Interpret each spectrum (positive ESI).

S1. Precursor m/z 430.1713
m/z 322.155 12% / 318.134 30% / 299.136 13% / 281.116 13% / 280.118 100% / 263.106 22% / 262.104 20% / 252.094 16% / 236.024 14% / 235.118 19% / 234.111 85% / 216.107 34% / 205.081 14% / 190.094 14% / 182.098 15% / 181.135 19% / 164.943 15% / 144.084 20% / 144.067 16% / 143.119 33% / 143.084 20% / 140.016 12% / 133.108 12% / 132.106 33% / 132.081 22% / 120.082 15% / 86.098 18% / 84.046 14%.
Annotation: Composition C19H28NO10+; not identified further. A better scan would help confirm this. Elutes at 82 s.

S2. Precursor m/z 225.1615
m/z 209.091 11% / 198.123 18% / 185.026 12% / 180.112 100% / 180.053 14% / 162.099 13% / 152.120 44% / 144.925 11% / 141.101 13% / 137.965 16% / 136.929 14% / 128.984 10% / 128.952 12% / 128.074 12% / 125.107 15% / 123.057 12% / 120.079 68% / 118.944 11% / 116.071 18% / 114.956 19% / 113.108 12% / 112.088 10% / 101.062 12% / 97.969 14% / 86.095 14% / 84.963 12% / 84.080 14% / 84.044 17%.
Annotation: Ion formula probably C12H21N2O2+. A better scan would help confirm this. Some main peaks are unassigned, so the spectrum may be mixed. Elutes at 83 s.

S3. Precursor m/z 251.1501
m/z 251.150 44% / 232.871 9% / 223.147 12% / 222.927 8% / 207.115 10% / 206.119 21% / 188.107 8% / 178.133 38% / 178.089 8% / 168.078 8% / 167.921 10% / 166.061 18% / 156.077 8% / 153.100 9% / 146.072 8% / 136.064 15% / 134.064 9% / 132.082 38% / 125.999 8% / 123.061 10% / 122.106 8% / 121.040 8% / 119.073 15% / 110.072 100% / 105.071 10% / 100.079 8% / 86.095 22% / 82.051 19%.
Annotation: Ion formula probably C12H19N4O2+. Likely class: Carboxylic acids and derivatives. Elutes at 84 s.
Peak assignments: 105.071: C8H9+; 110.072: C5H8N3+; 119.073: C8H9N+•; 121.040: C6H5N2O+; 136.064: C7H8N2O+•; 146.072: C8H8N3+; 156.077: C6H10N3O2+ (C6H9N lost); 166.061: C7H8N3O2+ (C5H11N lost); 168.078: C7H10N3O2+ (C5H9N lost); 178.133: C10H16N3+ (C2H3NO2 lost); 251.150: C12H19N4O2+ (precursor)

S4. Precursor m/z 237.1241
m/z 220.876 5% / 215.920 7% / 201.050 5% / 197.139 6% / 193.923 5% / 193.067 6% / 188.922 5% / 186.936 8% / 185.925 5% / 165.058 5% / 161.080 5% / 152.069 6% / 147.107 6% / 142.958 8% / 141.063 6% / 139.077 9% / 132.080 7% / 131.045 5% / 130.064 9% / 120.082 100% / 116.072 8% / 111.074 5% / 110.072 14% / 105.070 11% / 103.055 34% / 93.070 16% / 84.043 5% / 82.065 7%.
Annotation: Likely formula C12H16N2O3 ([M+H]+, ion C12H17N2O3+). Likely class: Carboxylic acids and derivatives. Elutes at 86 s.
Peak assignments: 82.065: C5H8N+; 93.070: C7H9+; 103.055: C8H7+; 105.070: C8H9+; 120.082: C8H10N+; 131.045: C4H7N2O3+

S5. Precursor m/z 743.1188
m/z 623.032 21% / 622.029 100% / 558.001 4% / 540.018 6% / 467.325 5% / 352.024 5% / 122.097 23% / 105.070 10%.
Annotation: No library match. No formula scored well. Fragments with one fitting formula: 122.097 C8H12N+, 105.070 C8H9+. Elutes at 86 s.

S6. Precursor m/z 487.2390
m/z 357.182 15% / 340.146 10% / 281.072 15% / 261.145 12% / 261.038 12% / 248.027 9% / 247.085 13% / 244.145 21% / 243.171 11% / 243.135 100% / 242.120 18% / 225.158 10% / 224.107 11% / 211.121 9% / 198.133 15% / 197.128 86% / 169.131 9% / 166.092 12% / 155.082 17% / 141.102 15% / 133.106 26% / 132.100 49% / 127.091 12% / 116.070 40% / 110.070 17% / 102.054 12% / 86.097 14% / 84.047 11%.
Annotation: Ion formula probably C21H35N4O9+. A better scan would help confirm this. Elutes at 88 s.
Peak assignments: 86.097: C5H12N+; 116.070: C5H10NO2+; 141.102: C7H13N2O+; 155.082: C7H11N2O2+; 197.128: C10H17N2O2+; 224.107: C15H14NO+; 243.135: C11H19N2O4+; 243.171: C12H23N2O3+; 244.145: C14H18N3O+; 247.085: C13H13NO4+•; 261.038: C11H7N3O5+•; 261.145: C11H21N2O5+; 281.072: C7H13N4O8+; 357.182: C20H25N2O4+

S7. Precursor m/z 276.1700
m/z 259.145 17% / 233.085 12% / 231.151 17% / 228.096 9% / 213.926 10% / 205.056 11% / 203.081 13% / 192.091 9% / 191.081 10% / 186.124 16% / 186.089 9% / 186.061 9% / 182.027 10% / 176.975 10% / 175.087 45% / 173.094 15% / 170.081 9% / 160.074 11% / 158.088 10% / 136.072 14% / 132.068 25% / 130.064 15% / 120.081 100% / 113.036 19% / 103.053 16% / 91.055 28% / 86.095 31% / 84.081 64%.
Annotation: Likely formula C15H21N3O2 ([M+H]+, ion C15H22N3O2+). A better scan would help confirm this. Elutes at 89 s.
Peak assignments: 84.081: C5H10N+; 91.055: C7H7+; 120.081: C8H10N+; 132.068: C8H8N2+•; 173.094: C10H11N3+•; 175.087: C10H11N2O+; 186.124: C8H16N3O2+ (C7H6 lost); 191.081: C10H11N2O2+ (C5H11N lost); 203.081: C11H11N2O2+ (C4H11N lost); 259.145: C15H19N2O2+ (NH3 lost)

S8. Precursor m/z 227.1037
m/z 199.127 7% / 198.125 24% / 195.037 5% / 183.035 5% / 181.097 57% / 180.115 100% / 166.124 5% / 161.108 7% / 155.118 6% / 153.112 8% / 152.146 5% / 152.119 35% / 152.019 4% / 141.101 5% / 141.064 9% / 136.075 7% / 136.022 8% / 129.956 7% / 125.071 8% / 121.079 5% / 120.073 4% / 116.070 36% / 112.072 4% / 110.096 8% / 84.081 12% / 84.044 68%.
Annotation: Ion formula probably C10H15N2O4+. Elutes at 89 s.

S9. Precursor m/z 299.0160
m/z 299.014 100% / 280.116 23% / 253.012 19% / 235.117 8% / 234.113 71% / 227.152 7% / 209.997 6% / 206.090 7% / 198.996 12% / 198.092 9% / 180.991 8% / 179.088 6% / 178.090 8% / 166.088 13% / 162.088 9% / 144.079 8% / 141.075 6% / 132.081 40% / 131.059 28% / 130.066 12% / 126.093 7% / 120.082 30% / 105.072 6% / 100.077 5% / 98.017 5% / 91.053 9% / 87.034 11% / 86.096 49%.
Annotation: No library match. No formula scored well. Fragments with one fitting formula: 86.096 C5H12N+. Often a marker: 86.096 (leucine or isoleucine immonium); isomers are possible. Elutes at 91 s.

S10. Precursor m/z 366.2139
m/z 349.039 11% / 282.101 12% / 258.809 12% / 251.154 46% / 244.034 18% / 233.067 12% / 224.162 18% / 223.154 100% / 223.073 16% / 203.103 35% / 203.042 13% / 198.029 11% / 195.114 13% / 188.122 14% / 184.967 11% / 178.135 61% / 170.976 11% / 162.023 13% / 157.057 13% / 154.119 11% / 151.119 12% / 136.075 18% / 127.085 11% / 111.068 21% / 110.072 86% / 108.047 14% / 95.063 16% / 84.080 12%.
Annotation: Ion formula probably C17H28N5O4+. Elutes at 92 s.
Peak assignments: 84.080: C5H10N+; 110.072: C5H8N3+; 136.075: C6H8N4+•; 151.119: C4H15N4O2+; 178.135: C10H16N3+; 195.114: C10H15N2O2+; 203.103: C8H15N2O4+; 223.073: C10H11N2O4+; 223.154: C11H19N4O+; 224.162: C8H22N3O4+
Ranked candidates for C17H27N5O4 [M+H]+: CCC(C)C(NC(=O)C(N)Cc1cnc[nH]1)C(=O)N1CCCC1C(=O)O: 0.21; CC(C)CC(NC(=O)C(N)Cc1cnc[nH]1)C(=O)N1CCCC1C(=O)O: 0.11; CCC(C)C(N)C(=O)NC(Cc1cnc[nH]1)C(=O)N1CCCC1C(=O)O: 0.07; CC(C)CC(N)C(=O)NC(Cc1cnc[nH]1)C(=O)N1CCCC1C(=O)O: 0.03; CC(C)CC(NC(=O)C(Cc1cnc[nH]1)NC(=O)C1CCCN1)C(=O)O: 0.03; something else: 0.55

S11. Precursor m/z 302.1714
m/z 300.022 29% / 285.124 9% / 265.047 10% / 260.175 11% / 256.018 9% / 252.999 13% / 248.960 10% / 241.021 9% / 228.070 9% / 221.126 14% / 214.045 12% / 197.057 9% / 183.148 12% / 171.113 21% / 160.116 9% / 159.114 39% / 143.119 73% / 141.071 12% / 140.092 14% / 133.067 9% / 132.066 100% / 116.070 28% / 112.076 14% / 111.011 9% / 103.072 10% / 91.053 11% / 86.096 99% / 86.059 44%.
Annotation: Ion formula probably C13H24N3O5+. Elutes at 92 s.
Peak assignments: 86.096: C5H12N+; 112.076: C6H10NO+; 132.066: C5H10NO3+; 141.071: C11H9+; 143.119: C7H15N2O+; 159.114: C7H15N2O2+; 171.113: C8H15N2O2+
Ranked candidates for C13H23N3O5 [M+H]+: CC(C)CC(NC(=O)CN)C(=O)N1CC(O)CC1C(=O)O: 0.18; CCC(C)C(NC(=O)CN)C(=O)N1CC(O)CC1C(=O)O (in silico): 0.04; CC(C)CC(N)C(=O)NCC(=O)N1CC(O)CC1C(=O)O (in silico): 0.03; something else: 0.75

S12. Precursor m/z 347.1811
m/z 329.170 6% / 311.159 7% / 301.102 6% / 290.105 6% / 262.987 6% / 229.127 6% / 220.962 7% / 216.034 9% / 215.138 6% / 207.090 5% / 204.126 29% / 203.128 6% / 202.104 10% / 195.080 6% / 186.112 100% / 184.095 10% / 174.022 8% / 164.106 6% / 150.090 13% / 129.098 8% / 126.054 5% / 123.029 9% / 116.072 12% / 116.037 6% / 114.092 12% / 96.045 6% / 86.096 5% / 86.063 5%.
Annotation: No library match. No formula scored well. Fragments with one fitting formula: 116.072 C5H10NO2+, 114.092 C6H12NO+, 96.045 C5H6NO+, 86.096 C5H12N+. Elutes at 92 s.

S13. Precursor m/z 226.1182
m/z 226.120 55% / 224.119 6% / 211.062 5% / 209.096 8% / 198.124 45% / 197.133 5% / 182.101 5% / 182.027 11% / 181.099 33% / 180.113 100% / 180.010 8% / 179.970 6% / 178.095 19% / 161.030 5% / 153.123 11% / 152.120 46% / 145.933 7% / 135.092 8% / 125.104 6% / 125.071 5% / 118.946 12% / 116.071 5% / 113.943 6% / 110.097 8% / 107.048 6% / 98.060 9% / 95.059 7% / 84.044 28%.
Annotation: Likely formula C10H15N3O3 ([M+H]+, ion C10H16N3O3+). Likely class: Carboxylic acids and derivatives. Elutes at 92 s.
Peak assignments: 84.044: C4H6NO+; 98.060: C5H8NO+; 110.097: C7H12N+; 116.071: C5H10NO2+; 125.071: C6H9N2O+; 135.092: C8H11N2+ (C2H5NO3 lost); 180.113: C9H14N3O+ (CH2O2 lost); 198.124: C9H16N3O2+ (CO lost); 226.120: C10H16N3O3+ (precursor)

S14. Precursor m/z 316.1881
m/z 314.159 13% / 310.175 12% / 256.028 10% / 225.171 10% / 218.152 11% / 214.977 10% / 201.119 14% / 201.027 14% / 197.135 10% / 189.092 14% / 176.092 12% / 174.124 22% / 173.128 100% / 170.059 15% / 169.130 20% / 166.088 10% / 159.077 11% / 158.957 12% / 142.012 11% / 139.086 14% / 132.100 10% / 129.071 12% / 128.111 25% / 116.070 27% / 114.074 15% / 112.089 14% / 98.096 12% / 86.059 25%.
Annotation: Ion formula probably C14H26N3O5+. The call may need more than this one scan. Elutes at 94 s.
Peak assignments: 98.096: C6H12N+; 116.070: C5H10NO2+; 129.071: C10H9+; 139.086: C7H11N2O+; 159.077: C6H11N2O3+; 173.128: C8H17N2O2+; 174.124: C7H16N3O2+; 176.092: C7H14NO4+; 189.092: C12H13O2+

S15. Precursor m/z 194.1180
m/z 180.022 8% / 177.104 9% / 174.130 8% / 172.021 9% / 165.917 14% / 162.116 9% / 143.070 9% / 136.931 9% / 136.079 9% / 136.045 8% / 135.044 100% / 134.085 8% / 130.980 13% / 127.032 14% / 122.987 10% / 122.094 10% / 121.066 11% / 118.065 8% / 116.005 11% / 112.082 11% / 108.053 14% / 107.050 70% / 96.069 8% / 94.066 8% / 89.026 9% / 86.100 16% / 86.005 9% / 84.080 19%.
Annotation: Likely formula C11H15NO2 ([M+H]+, ion C11H16NO2+). Elutes at 94 s.
Peak assignments: 84.080: C5H10N+; 94.066: C6H8N+; 107.050: C7H7O+ (C4H9NO lost); 118.065: C8H8N+ (C3H8O2 lost); 121.066: C8H9O+ (C3H7NO lost); 135.044: C8H7O2+ (C3H9N lost)

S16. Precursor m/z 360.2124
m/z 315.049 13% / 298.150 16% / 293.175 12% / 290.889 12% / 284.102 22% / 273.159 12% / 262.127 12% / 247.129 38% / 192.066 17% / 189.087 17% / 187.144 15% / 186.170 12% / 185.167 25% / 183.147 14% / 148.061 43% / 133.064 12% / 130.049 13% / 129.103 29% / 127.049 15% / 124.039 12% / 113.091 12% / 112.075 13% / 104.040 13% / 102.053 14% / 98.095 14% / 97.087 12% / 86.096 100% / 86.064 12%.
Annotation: Ion formula probably C16H30N3O6+. Elutes at 96 s.

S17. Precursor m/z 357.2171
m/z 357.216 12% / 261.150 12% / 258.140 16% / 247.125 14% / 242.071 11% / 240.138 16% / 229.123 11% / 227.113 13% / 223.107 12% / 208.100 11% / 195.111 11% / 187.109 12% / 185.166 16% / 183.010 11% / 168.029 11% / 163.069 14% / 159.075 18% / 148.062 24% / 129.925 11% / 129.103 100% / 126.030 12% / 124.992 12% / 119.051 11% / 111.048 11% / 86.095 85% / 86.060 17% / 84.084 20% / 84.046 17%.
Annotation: Ion formula probably C21H29N2O3+. A better scan would help confirm this. Elutes at 96 s.

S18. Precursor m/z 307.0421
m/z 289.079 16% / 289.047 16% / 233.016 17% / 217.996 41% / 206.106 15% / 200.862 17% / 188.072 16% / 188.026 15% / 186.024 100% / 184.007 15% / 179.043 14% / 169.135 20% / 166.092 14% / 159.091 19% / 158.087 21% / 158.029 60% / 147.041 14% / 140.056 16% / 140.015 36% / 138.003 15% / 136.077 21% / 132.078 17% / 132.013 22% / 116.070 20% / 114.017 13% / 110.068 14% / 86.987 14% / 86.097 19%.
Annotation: Ion formula probably C10H15N2O5S2+. A better scan would help confirm this. Elutes at 96 s.

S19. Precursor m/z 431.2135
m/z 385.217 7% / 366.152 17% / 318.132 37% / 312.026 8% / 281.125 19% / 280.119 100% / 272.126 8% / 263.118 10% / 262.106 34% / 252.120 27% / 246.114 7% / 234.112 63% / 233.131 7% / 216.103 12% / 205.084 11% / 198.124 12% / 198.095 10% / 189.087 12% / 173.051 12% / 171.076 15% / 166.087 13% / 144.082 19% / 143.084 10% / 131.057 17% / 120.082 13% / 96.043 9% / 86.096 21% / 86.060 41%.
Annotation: Likely formula C18H30N4O8 ([M+H]+, ion C18H31N4O8+). A better scan would help confirm this. Elutes at 97 s.
Peak assignments: 86.060: C4H8NO+; 86.096: C5H12N+; 120.082: C8H10N+; 144.082: C10H10N+; 166.087: C9H12NO2+; 171.076: C7H11N2O3+; 189.087: C7H13N2O4+; 198.124: C9H16N3O2+; 205.084: C10H11N3O2+•; 216.103: C13H14NO2+; 234.112: C13H16NO3+; 252.120: C8H18N3O6+; 280.119: C14H18NO5+; 281.125: C12H17N4O4+
Ranked candidates for C18H30N4O8 [M+H]+: CCC(C)C(N)C(=O)N1CC(O)CC1C(=O)NCC(=O)NC(CCC(=O)O)C(=O)O (in silico): 0.11; CC(C)CC(N)C(=O)N1CC(O)CC1C(=O)NCC(=O)NC(CCC(=O)O)C(=O)O (in silico): 0.03; something else: 0.86

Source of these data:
Source given for the study: multiple bacteria species
Acquired on: maXis
Study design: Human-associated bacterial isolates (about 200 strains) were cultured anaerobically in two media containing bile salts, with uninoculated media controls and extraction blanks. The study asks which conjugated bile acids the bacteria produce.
Medium: fecal culture medium with bile salts
Method: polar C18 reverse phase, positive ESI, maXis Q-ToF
Material: bacterial culture
Time: 72 h anaerobic incubation
Extract: methanol
Strain: Bacteroides sp. 9_1_42FAA
Project: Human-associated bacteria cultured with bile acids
